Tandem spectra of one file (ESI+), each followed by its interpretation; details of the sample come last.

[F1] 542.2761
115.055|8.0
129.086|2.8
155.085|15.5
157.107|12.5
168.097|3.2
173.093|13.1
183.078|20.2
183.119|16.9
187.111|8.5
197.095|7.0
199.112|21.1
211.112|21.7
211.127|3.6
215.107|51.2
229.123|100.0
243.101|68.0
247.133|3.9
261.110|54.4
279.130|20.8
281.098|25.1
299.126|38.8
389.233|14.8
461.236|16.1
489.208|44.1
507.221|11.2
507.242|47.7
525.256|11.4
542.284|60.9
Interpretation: Mass differences fit H2O + NH3 to 507.242. Low-mass fragments fit 115.055 C9H7+. Retention time: 4.2 min.

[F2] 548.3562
110.072|5.5 <C5H8N3+>
175.076|9.2 <C11H11O2+>
185.162|4.7
213.163|5.1 <C16H21+>
236.149|8.0
237.134|12.1 <C11H17N4O2+>
251.141|13.8
251.155|2.8 <C17H19N2+>
301.111|12.1 <C18H13N4O+>
332.212|6.4
449.300|18.5
548.362|100.0 <precursor>
Interpretation: Tentative composition C27H46N7O5+. This scan alone may not settle the call. Retention time: 4.2 min.

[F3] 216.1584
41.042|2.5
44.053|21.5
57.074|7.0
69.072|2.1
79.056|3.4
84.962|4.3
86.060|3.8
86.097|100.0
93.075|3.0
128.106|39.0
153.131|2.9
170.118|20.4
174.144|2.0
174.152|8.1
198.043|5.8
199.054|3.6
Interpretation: Mass differences fit C2H6O to 170.118. Low-mass fragments fit 86.097 C5H12N+. Possible markers: 86.097 (leucine or isoleucine immonium). Tentative formulas, best first: C11H22NO3+ (43% of fragment height). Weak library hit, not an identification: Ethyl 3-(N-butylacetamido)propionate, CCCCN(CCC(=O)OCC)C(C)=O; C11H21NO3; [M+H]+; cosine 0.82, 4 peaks. Retention time: 4.3 min.

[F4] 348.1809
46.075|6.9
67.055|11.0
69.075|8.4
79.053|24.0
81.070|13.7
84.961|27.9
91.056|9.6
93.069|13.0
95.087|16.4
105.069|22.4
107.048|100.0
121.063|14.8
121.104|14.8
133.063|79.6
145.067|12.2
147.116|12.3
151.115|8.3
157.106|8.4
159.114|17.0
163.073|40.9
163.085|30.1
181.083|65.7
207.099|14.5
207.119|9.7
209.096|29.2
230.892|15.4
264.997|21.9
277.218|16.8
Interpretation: C19H26NO5+; most likely C19H25NO5 as [M+H]+. No structure assigned. Retention time: 4.5 min.

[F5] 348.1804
43.022|3.1
77.039|8.3 <C6H5+>
81.070|4.2 <C6H9+>
105.070|33.8 <C8H9+>
105.079|9.7
107.048|100.0 <C7H7O+>
107.081|19.5
114.092|5.0
133.062|21.8
163.074|93.3 <C10H11O2+>
179.137|6.3
181.087|66.6 <C10H13O3+>
277.219|31.4
294.247|24.3
Interpretation: C19H26NO5+; most likely C19H22O5 as [M+NH4]+. No structure assigned. Likely class: Benzene and substituted derivatives. Retention time: 4.5 min.
Ranked candidates for C19H22O5 [M+NH4]+: OCC(O)COc1ccc(Cc2ccc(OCC3CO3)cc2)cc1: 59%; other: 41%

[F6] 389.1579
77.042|4.1
107.049|20.4 <C7H7O+>
121.068|5.1
137.060|100.0 <C8H9O2+>
151.034|8.6
163.040|36.9 <C9H7O3+>
179.037|20.2
181.056|9.4
191.034|25.7 <C10H7O4+>
219.104|13.8 <C13H15O3+>
231.102|3.5
250.969|14.7
267.994|45.6
315.080|30.9
356.078|6.6
371.137|53.7
371.151|84.3 <C21H23O6+ (H2O lost)>
Interpretation: C21H25O7+; most likely C21H24O7 as [M+H]+. No structure assigned. Retention time: 4.5 min.
Ranked candidates for C21H24O7 [M+H]+: Trachelogenin, COc1cc(CC2(O)C(=O)OCC2Cc2ccc(OC)c(OC)c2)ccc1O: 39%; COc1cc(CC2C(=O)OCC2C(O)c2ccc(OC)c(OC)c2)ccc1O: 7%; COc1c(C2COc3cc(O)cc(O)c3C2=O)ccc(O)c1CCC(C)(C)O: 5%; other: 49%

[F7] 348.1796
57.038|2.1
67.057|3.0
69.070|2.3
79.053|4.0 <C6H7+>
84.960|3.4
105.069|3.7
107.049|100.0 <C7H7O+>
131.085|3.1
133.063|34.6 <C9H9O+>
134.960|4.2
145.063|9.9 <C10H9O+>
155.103|7.9
163.075|68.2 <C10H11O2+>
173.097|2.4
181.085|44.0 <C10H13O3+>
216.996|4.0
348.178|7.6 <precursor>
Interpretation: C19H26NO5+; most likely C19H22O5 as [M+NH4]+. No structure assigned. Likely class: Benzene and substituted derivatives. Retention time: 4.6 min.
Ranked candidates for C19H22O5 [M+NH4]+: OCC(O)COc1ccc(Cc2ccc(OCC3CO3)cc2)cc1: 59%; other: 41%

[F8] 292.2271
55.055|23.3 <C4H7+>
57.069|5.3 <C4H9+>
67.056|54.2 <C5H7+>
77.041|12.2
79.056|58.5 <C6H7+>
79.062|12.4
81.071|100.0 <C6H9+>
91.056|62.9
93.072|90.7
95.051|54.3
95.089|34.0
105.072|32.1
107.085|43.2 <C8H11+>
109.069|29.1
119.090|22.8
121.108|7.7
131.085|31.9 <C10H11+>
133.100|8.0 <C10H13+>
133.110|16.1
137.095|24.5 <C9H13O+>
145.099|8.4
160.985|17.7
173.134|36.7 <C13H17+>
275.199|92.4 <C18H27O2+ (NH3 lost)>
Interpretation: Tentative composition C18H30NO2+. Retention time: 4.6 min.

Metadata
Source given for the study: unidentified soil organisms
MS platform: TripleTOF 5600
Sample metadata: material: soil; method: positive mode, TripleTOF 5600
Title: Nitrogen deposition soil samples
MassIVE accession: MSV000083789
